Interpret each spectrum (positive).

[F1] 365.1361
133.065	999	C9H9O+
231.835	905
105.031	809	C5H6NaO+
57.071	793	C4H9+
77.037	736
118.919	697
165.071	507
145.064	289	C10H9O+
55.935	282
95.086	272	C7H11+
What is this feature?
Best ion formula, uncertain: C20H22NaO5+. RT = 3.7 min.
Candidates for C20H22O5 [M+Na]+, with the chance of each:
  2-(2-benzoyloxypropoxy)propyl benzoate, CC(COC(=O)c1ccccc1)OCC(C)OC(=O)c1ccccc1 14%
  not listed 86%

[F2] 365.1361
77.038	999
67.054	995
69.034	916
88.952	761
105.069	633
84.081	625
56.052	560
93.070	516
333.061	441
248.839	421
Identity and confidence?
Low-mass fragments fit 93.070 C7H9+, 84.081 C5H10N+, 77.038 C6H5+, 69.034 C4H5O+, 67.054 C5H7+. Candidate ion formulas, none certain: C18H25N2O2S2+, score 0.12. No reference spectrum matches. RT = 3.8 min

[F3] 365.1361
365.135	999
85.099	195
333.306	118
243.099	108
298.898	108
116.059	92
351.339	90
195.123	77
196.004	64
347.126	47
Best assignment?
Best ion formula, uncertain: C20H22NaO5+. This scan alone may not settle the call. RT = 3.8 min

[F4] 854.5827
854.583	999	C43H84NO15+ precursor
133.085	180	C6H13O3+
837.558	160	C43H81O15+ loss of NH3
89.060	99	C4H9O2+
291.231	92	C19H31O2+
838.559	67
177.112	60	C8H17O4+
87.043	60	C4H7O2+
265.164	57	C12H25O6+
839.559	55
What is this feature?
Best ion formula, uncertain: C43H84NO15+. Likely class: Phenol ethers. RT = 3.9 min

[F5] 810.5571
810.558	999	C41H80NO14+ precursor
133.085	421	C6H13O3+
177.112	303	C8H17O4+
89.059	291	C4H9O2+
794.530	233	C40H76NO14+ loss of CH4
793.531	117	C41H77O14+ loss of NH3
71.086	92	C5H11+
309.189	88	C14H29O7+
87.044	83	C4H7O2+
291.230	75	C19H31O2+
What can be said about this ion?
Best ion formula, uncertain: C41H80NO14+. RT = 4.0 min

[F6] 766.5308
89.060	999	C4H9O2+
133.086	653	C6H13O3+
71.086	540	C5H11+
87.044	333	C4H7O2+
85.101	298	C6H13+
247.206	278	C17H27O+
57.070	253	C4H9+
292.233	182
147.078	169
90.062	137
What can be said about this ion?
[M+NH4]+ of C39H72O13; a weak lead is CCCCCCCCCc1ccc(OCCOCCOCCOCCOCCOCCOCCOCCOCCOCCOCCOCCO)cc1 or something close to it. Likely class: Phenol ethers. RT = 4.0 min.
Candidates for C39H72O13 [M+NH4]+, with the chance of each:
  CCCCCCCCCc1ccc(OCCOCCOCCOCCOCCOCCOCCOCCOCCOCCOCCOCCO)cc1 34%
  CCCCCCC(C)(C)c1ccc(OCCOCCOCCOCCOCCOCCOCCOCCOCCOCCOCCOCCO)cc1 10%
  CCC(C)CCC(CC)c1ccc(OCCOCCOCCOCCOCCOCCOCCOCCOCCOCCOCCOCCO)cc1 6%
  CCCCC(CCCC)c1ccc(OCCOCCOCCOCCOCCOCCOCCOCCOCCOCCOCCOCCO)cc1 3%
  not listed 47%

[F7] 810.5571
810.557	999	C41H80NO14+ precursor
133.085	294	C6H13O3+
89.059	215	C4H9O2+
793.530	211	C41H77O14+ loss of NH3
794.530	134
177.112	117	C8H17O4+
291.232	115	C19H31O2+
71.086	95	C5H11+
131.069	70
85.101	70	C6H13+
Best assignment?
[M+NH4]+ of C41H76O14; a weak lead is CCCCCCCCCc1ccc(OCCOCCOCCOCCOCCOCCOCCOCCOCCOCCOCCOCCOCCO)cc1 or something close to it. RT = 4.0 min.
Candidates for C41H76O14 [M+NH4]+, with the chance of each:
  CCCCCCCCCc1ccc(OCCOCCOCCOCCOCCOCCOCCOCCOCCOCCOCCOCCOCCO)cc1 45%
  not listed 55%

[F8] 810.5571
89.060	999	C4H9O2+
57.070	768	C4H9+
87.044	421	C4H7O2+
71.086	415	C5H11+
85.101	382	C6H13+
121.065	379	C8H9O+
247.205	309	C17H27O+
147.079	171
73.066	133
184.074	117
Best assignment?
[M+NH4]+ of C41H76O14; a weak lead is CCCCCCCCCc1ccc(OCCOCCOCCOCCOCCOCCOCCOCCOCCOCCOCCOCCOCCO)cc1 or something close to it. RT = 4.0 min.
Candidates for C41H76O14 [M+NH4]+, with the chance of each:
  CCCCCCCCCc1ccc(OCCOCCOCCOCCOCCOCCOCCOCCOCCOCCOCCOCCOCCO)cc1 36%
  not listed 64%

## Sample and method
Source: Tunicata
MS platform: 6545 Q-TOF LC/MS
Study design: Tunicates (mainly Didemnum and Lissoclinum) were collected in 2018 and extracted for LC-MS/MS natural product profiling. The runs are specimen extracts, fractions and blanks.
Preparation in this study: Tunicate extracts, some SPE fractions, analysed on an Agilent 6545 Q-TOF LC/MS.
Method: Agilent 6545 Q-TOF LC/MS
Material: tunicate
Dataset: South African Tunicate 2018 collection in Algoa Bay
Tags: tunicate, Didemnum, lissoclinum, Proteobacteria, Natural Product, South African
